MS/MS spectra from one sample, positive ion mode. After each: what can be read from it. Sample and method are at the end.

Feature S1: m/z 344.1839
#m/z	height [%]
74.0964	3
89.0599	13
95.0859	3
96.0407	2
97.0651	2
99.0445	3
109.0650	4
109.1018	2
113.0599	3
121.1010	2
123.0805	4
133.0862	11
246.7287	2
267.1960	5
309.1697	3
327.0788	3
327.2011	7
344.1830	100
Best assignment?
By mass alone: 133.0862 C6H13O3+, 123.0805 C8H11O+, 121.1010 C9H13+, 113.0599 C6H9O2+, 109.1018 C8H13+, 109.0650 C7H9O+, 99.0445 C5H7O2+, 97.0651 C6H9O+, 95.0859 C7H11+, 89.0599 C4H9O2+, 74.0964 C4H12N+. Formula: undetermined. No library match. RT 5.8 min.

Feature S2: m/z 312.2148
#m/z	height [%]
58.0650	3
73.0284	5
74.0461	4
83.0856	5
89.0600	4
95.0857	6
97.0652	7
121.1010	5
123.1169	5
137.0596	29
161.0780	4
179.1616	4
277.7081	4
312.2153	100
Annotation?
By mass alone: 97.0652 C6H9O+, 95.0857 C7H11+, 89.0600 C4H9O2+, 83.0856 C6H11+, 73.0284 C3H5O2+, 58.0650 C3H8N+. Candidate ion formulas, none certain: C15H31NNaO4+ (75% of fragment height). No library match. RT 8.4 min.

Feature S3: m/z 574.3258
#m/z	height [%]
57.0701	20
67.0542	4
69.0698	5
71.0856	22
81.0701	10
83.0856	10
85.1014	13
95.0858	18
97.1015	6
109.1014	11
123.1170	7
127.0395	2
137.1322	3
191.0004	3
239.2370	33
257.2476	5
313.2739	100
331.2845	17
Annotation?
A weak lead: SQMG 16:0, C25H48O11S, [M+NH4]+. Estimated probability 0.68. RT 7.1 min.
Peak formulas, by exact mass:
57.0701 C4H9+
69.0698 C5H9+
71.0856 C5H11+
81.0701 C6H9+
83.0856 C6H11+
85.1014 C6H13+
95.0858 C7H11+
97.1015 C7H13+
109.1014 C8H13+
123.1170 C9H15+
239.2370 C16H31O+
257.2476 C16H33O2+
313.2739 C19H37O3+
331.2845 C19H39O4+

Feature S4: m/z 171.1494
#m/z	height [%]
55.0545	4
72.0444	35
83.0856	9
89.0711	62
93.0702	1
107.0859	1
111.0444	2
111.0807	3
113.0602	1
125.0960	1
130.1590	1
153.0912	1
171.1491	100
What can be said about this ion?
Tentatively 3-Cyclohexyl-1,1-dimethylurea, CN(C)C(=O)NC1CCCCC1 or a related isomer (C9H18N2O, [M+H]+). Estimated probability 0.58. RT 6.1 min.
Peak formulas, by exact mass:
55.0545 C4H7+
72.0444 C3H6NO+
83.0856 C6H11+
89.0711 C3H9N2O+
111.0807 C7H11O+
171.1491 C9H19N2O+ precursor
Candidates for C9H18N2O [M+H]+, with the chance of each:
3-Cyclohexyl-1,1-dimethylurea, CN(C)C(=O)NC1CCCCC1, p=0.33
not listed, p=0.67

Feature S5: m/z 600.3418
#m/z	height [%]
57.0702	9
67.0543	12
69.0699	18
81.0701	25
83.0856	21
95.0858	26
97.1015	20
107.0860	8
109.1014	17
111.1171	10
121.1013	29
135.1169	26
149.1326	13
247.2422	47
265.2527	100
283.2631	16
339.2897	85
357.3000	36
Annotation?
A weak lead: SQMG 18:1, C27H50O11S, [M+NH4]+. Estimated probability 0.57. RT 7.1 min.
Peak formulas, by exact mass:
57.0702 C4H9+
67.0543 C5H7+
69.0699 C5H9+
81.0701 C6H9+
83.0856 C6H11+
95.0858 C7H11+
97.1015 C7H13+
107.0860 C8H11+
109.1014 C8H13+
111.1171 C8H15+
121.1013 C9H13+
135.1169 C10H15+
149.1326 C11H17+
247.2422 C18H31+
265.2527 C18H33O+
283.2631 C18H35O2+
339.2897 C21H39O3+
357.3000 C21H41O4+

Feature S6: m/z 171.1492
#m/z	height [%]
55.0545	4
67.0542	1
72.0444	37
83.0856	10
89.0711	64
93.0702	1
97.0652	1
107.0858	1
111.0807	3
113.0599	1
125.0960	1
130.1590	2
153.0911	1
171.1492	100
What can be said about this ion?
C9H19N2O+; most likely C9H18N2O as [M+H]+. No structure assigned. Estimated probability 0.90. RT 7.0 min.
Peak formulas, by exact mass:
55.0545 C4H7+
72.0444 C3H6NO+
83.0856 C6H11+
89.0711 C3H9N2O+
111.0807 C7H11O+
171.1492 C9H19N2O+ precursor
Candidates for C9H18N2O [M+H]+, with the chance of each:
3-Cyclohexyl-1,1-dimethylurea, CN(C)C(=O)NC1CCCCC1, p=0.28
not listed, p=0.72

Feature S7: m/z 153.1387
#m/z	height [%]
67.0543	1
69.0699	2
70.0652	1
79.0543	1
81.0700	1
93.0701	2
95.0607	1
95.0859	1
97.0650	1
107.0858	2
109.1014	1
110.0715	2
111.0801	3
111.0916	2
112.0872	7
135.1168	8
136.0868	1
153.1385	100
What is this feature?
Tentative composition C9H17N2+. RT 8.4 min.

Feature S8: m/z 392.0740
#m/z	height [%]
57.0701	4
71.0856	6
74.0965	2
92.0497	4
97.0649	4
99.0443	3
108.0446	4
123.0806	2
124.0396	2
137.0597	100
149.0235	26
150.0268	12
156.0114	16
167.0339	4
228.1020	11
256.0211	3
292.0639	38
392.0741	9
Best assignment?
Tentatively COc1cccc(CNc2ccc(S(=O)(=O)Nc3nccs3)cc2)c1O or a related isomer (C17H17N3O4S2, [M+H]+). Likely class: Benzene and substituted derivatives. Estimated probability 0.52. RT 5.5 min.
Peak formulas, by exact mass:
71.0856 C5H11+
92.0497 C6H6N+
108.0446 C6H6NO+
137.0597 C8H9O2+
149.0235 C8H5O3+
156.0114 C6H6NO2S+
167.0339 C8H7O4+
228.1020 C14H14NO2+
292.0639 C14H14NO4S+
392.0741 C17H18N3O4S2+ precursor
Candidates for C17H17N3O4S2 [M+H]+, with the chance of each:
COc1cccc(CNc2ccc(S(=O)(=O)Nc3nccs3)cc2)c1O, p=0.26
COc1cc(CNc2ccc(S(=O)(=O)Nc3nccs3)cc2)ccc1O (in silico), p=0.07
not listed, p=0.67

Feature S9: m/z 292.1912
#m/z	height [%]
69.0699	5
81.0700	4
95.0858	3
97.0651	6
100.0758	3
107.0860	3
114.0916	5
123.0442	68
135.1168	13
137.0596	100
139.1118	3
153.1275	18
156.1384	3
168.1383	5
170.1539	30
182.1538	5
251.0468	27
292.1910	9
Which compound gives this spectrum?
C17H26NO3+; most likely C17H25NO3 as [M+H]+. No structure assigned. Likely class: Phenols. Estimated probability 0.89. RT 7.8 min.
Peak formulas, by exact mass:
69.0699 C5H9+
97.0651 C6H9O+
114.0916 C6H12NO+
123.0442 C7H7O2+
135.1168 C10H15+
137.0596 C8H9O2+
153.1275 C10H17O+
168.1383 C10H18NO+
170.1539 C10H20NO+
182.1538 C11H20NO+
292.1910 C17H26NO3+ precursor
Candidates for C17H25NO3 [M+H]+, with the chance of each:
N-[(4-hydroxy-3-methoxyphenyl)methyl]non-6-enamide, CCC=CCCCCC(=O)NCc1ccc(O)c(OC)c1, p=0.17
Norcapsaicin, COc1cc(CNC(=O)CCCC=CC(C)C)ccc1O, p=0.06
N-[(3,4-dihydroxyphenyl)methyl]-8-methylnon-6-enamide, CC(C)C=CCCCCC(=O)NCc1ccc(O)c(O)c1, p=0.04
not listed, p=0.73

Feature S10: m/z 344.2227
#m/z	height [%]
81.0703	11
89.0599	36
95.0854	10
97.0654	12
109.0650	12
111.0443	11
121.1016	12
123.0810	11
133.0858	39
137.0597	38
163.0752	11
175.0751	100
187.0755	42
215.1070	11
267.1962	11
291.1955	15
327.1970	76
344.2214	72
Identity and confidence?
Tentative composition C21H30NO3+. Estimated probability 0.86. RT 8.1 min.
Peak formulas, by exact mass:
81.0703 C6H9+
95.0854 C7H11+
97.0654 C6H9O+
109.0650 C7H9O+
111.0443 C6H7O2+
121.1016 C9H13+
123.0810 C8H11O+
137.0597 C8H9O2+
163.0752 C10H11O2+
175.0751 C11H11O2+
187.0755 C12H11O2+
215.1070 C14H15O2+
267.1962 C16H27O3+
291.1955 C18H27O3+
327.1970 C21H27O3+
344.2214 C21H30NO3+ precursor

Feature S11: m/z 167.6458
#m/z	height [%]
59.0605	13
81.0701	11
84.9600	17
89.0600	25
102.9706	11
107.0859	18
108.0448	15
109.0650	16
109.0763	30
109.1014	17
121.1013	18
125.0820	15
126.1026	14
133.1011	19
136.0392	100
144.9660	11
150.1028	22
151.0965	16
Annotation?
Formula: undetermined. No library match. RT 8.4 min.

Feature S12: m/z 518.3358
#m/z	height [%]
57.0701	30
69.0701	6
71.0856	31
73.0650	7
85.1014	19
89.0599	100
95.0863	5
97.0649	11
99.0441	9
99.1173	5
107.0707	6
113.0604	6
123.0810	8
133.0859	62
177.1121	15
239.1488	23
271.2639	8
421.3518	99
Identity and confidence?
Tentatively CCCCCCCCCCCCCOCCOCCOCCOCCOCCOS(=O)(=O)O or a related isomer (C23H48O9S, [M+NH4]+). Estimated probability 0.67. RT 9.0 min.
Peak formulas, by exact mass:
57.0701 C4H9+
69.0701 C5H9+
71.0856 C5H11+
73.0650 C4H9O+
85.1014 C6H13+
89.0599 C4H9O2+
95.0863 C7H11+
97.0649 C6H9O+
99.0441 C5H7O2+
99.1173 C7H15+
107.0707 C4H11O3+
113.0604 C6H9O2+
123.0810 C8H11O+
133.0859 C6H13O3+
177.1121 C8H17O4+
239.1488 C10H23O6+
271.2639 C17H35O2+
421.3518 C23H49O6+
Candidates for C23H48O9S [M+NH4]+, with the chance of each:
CCCCCCCCCCCCCOCCOCCOCCOCCOCCOS(=O)(=O)O, p=0.67
not listed, p=0.33

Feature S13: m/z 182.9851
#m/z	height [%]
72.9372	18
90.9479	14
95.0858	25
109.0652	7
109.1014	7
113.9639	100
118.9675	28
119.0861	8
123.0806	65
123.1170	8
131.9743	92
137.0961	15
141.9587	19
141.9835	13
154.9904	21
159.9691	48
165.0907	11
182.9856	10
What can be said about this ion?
Reads as inorganic or metal-containing ion. Estimated probability 0.80. RT 7.1 min.

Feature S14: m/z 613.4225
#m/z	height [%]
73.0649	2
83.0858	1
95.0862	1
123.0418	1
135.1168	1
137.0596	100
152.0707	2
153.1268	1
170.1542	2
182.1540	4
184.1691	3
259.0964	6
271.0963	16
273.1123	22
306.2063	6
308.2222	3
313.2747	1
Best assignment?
Tentative composition C36H57N2O6+. Estimated probability 0.70. RT 8.8 min.
Peak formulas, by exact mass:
137.0596 C8H9O2+
182.1540 C11H20NO+
259.0964 C15H15O4+
271.0963 C16H15O4+
273.1123 C16H17O4+
306.2063 C18H28NO3+

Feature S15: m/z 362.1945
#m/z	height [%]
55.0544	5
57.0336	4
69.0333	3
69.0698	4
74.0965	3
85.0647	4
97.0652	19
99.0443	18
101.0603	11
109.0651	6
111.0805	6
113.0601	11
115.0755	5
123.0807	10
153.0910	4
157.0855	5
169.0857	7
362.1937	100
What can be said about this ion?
C18H29NNaO5+; most likely C18H29NO5 as [M+Na]+. No structure assigned. This ion alone may not settle the call. Estimated probability 0.75. RT 8.7 min.
Peak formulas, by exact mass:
55.0544 C4H7+
57.0336 C3H5O+
69.0333 C4H5O+
69.0698 C5H9+
74.0965 C4H12N+
85.0647 C5H9O+
97.0652 C6H9O+
99.0443 C5H7O2+
101.0603 C5H9O2+
109.0651 C7H9O+
111.0805 C7H11O+
113.0601 C6H9O2+
115.0755 C6H11O2+
123.0807 C8H11O+
153.0910 C9H13O2+
157.0855 C8H13O3+
169.0857 C9H13O3+
362.1937 C18H29NNaO5+ precursor

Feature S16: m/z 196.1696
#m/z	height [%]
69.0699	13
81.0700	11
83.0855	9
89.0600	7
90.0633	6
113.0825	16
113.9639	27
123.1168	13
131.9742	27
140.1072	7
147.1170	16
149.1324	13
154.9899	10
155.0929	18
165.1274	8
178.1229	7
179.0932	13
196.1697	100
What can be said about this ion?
Tentative composition C12H22NO+. The call may need more than this one scan. RT 8.9 min.

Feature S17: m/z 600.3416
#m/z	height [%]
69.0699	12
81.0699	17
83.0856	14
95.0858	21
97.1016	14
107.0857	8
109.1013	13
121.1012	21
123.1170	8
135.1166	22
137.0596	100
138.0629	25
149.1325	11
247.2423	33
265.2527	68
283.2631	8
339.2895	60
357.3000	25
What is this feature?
A weak lead: SQMG 18:1, C27H50O11S, [M+NH4]+. Estimated probability 0.56. RT 8.4 min.
Peak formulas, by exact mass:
69.0699 C5H9+
81.0699 C6H9+
83.0856 C6H11+
95.0858 C7H11+
97.1016 C7H13+
107.0857 C8H11+
109.1013 C8H13+
121.1012 C9H13+
123.1170 C9H15+
135.1166 C10H15+
137.0596 C8H9O2+
149.1325 C11H17+
247.2423 C18H31+
265.2527 C18H33O+
283.2631 C18H35O2+
339.2895 C21H39O3+
357.3000 C21H41O4+

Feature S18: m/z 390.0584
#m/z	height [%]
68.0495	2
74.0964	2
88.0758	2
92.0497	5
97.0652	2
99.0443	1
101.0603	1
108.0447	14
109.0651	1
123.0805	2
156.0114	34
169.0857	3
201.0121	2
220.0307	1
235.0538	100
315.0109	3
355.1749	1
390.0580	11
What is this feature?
C17H16N3O4S2+; most likely C17H15N3O4S2 as [M+H]+. No structure assigned. Likely class: Benzene and substituted derivatives. Estimated probability 0.86. RT 5.3 min.
Peak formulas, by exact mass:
92.0497 C6H6N+
108.0447 C6H6NO+
156.0114 C6H6NO2S+
235.0538 C11H11N2O2S+
390.0580 C17H16N3O4S2+ precursor

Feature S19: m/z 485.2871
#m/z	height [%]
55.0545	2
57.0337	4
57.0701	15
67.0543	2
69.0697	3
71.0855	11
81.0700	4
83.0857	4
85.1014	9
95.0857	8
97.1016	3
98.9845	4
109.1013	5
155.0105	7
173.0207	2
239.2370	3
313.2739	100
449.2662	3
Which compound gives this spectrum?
By mass alone: 95.0857 C7H11+, 85.1014 C6H13+, 71.0855 C5H11+, 57.0701 C4H9+. Candidate ion formulas, none certain: C22H46O9P+ (100% of fragment height); C27H42NaO6+ (100% of fragment height). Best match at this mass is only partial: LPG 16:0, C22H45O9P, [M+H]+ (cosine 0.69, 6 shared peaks). RT 8.8 min.

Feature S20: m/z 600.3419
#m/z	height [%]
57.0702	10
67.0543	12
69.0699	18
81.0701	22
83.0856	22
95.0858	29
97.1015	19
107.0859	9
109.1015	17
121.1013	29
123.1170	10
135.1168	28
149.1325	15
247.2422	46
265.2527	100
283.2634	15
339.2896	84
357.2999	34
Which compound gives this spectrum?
A weak lead: SQMG 18:1, C27H50O11S, [M+NH4]+. Estimated probability 0.57. RT 7.7 min.
Peak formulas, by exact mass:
57.0702 C4H9+
67.0543 C5H7+
69.0699 C5H9+
81.0701 C6H9+
83.0856 C6H11+
95.0858 C7H11+
97.1015 C7H13+
107.0859 C8H11+
109.1015 C8H13+
121.1013 C9H13+
123.1170 C9H15+
135.1168 C10H15+
149.1325 C11H17+
247.2422 C18H31+
265.2527 C18H33O+
283.2634 C18H35O2+
339.2896 C21H39O3+
357.2999 C21H41O4+

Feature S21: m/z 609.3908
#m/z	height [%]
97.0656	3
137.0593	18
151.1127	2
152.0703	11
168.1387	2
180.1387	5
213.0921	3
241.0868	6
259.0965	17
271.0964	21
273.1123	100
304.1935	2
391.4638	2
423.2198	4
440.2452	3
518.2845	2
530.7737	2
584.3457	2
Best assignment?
Tentatively COc1cc(CNC(=O)CCCCC=CC(C)C)cc(-c2cc(CNC(=O)CCCCC=CC(C)C)cc(OC)c2O)c1O or a related isomer (C36H52N2O6, [M+H]+). Estimated probability 0.52. RT 8.4 min.
Peak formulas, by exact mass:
137.0593 C8H9O2+
152.0703 C8H10NO2+
180.1387 C11H18NO+
241.0868 C15H13O3+
259.0965 C15H15O4+
271.0964 C16H15O4+
273.1123 C16H17O4+
Candidates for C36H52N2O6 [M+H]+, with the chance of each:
COc1cc(CNC(=O)CCCCC=CC(C)C)cc(-c2cc(CNC(=O)CCCCC=CC(C)C)cc(OC)c2O)c1O, p=0.32
COc1c(O)ccc(CNC(=O)CCCCC=CC(C)C)c1-c1c(CNC(=O)CCCCC=CC(C)C)ccc(O)c1OC, p=0.06
COc1cc(CNC(=O)CCCCC=CC(C)C)cc(-c2c(CNC(=O)CCCCC=CC(C)C)ccc(O)c2OC)c1O, p=0.06
COc1cc(CNC(=O)CCCCC=CC(C)C)ccc1Oc1cc(CNC(=O)CCCCC=CC(C)C)cc(OC)c1O, p=0.05
not listed, p=0.51

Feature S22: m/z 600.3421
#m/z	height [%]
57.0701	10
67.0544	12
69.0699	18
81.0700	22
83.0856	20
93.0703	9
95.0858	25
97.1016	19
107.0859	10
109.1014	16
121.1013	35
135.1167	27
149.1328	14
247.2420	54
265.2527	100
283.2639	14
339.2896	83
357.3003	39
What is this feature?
A weak lead: SQMG 18:1, C27H50O11S, [M+NH4]+. Estimated probability 0.57. RT 6.2 min.
Peak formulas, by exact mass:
57.0701 C4H9+
67.0544 C5H7+
69.0699 C5H9+
81.0700 C6H9+
83.0856 C6H11+
93.0703 C7H9+
95.0858 C7H11+
97.1016 C7H13+
107.0859 C8H11+
109.1014 C8H13+
121.1013 C9H13+
135.1167 C10H15+
149.1328 C11H17+
247.2420 C18H31+
265.2527 C18H33O+
283.2639 C18H35O2+
339.2896 C21H39O3+
357.3003 C21H41O4+

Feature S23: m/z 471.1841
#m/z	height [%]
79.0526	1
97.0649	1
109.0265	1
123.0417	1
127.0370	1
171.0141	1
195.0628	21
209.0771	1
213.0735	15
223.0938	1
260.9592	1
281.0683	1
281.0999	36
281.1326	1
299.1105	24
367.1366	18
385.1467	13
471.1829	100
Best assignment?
Likely CC(O)CC(=O)OC(C)CC(=O)OC(C)CC(=O)OC(C)CC(=O)OC(C)CC(=O)O (C20H32O11, [M+Na]+). Likely class: Carboxylic acids and derivatives. Estimated probability 0.78. RT 6.4 min.
Peak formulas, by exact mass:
171.0141 C3H7O8+
195.0628 C8H12NaO4+
213.0735 C8H14NaO5+
281.0999 C12H18NaO6+
299.1105 C12H20NaO7+
367.1366 C16H24NaO8+
385.1467 C16H26NaO9+
471.1829 C20H32NaO11+ precursor
Candidates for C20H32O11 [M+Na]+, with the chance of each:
CC(O)CC(=O)OC(C)CC(=O)OC(C)CC(=O)OC(C)CC(=O)OC(C)CC(=O)O, p=0.78
not listed, p=0.22

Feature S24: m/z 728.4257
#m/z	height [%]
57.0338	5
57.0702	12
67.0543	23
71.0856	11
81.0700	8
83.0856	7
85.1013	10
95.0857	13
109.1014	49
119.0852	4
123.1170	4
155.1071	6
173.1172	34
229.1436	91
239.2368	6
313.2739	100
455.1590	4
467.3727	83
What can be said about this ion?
A weak lead: SQDG 25:1;O, C34H62O13S, [M+NH4]+. Estimated probability 0.83. RT 8.8 min.
Peak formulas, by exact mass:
57.0338 C3H5O+
57.0702 C4H9+
67.0543 C5H7+
71.0856 C5H11+
81.0700 C6H9+
83.0856 C6H11+
85.1013 C6H13+
95.0857 C7H11+
109.1014 C8H13+
155.1071 C9H15O2+
173.1172 C9H17O3+
229.1436 C12H21O4+
239.2368 C16H31O+
313.2739 C19H37O3+

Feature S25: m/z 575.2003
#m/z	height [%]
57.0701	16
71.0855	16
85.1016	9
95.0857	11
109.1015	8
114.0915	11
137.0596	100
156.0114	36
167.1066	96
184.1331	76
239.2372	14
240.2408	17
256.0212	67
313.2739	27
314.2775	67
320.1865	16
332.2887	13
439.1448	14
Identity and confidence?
By mass alone: 114.0915 C6H12NO+, 109.1015 C8H13+, 95.0857 C7H11+, 85.1016 C6H13+, 71.0855 C5H11+, 57.0701 C4H9+. Formula: undetermined. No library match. RT 6.0 min.

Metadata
Acquired on: Q Exactive
Run type: pooled QC
Method: positive mode, Q Exactive, MS2 DDA
Data set: DOM LCMS Interlab Ring Trial - Lab 2
Keywords: Interlab DOM LCMS ring trial
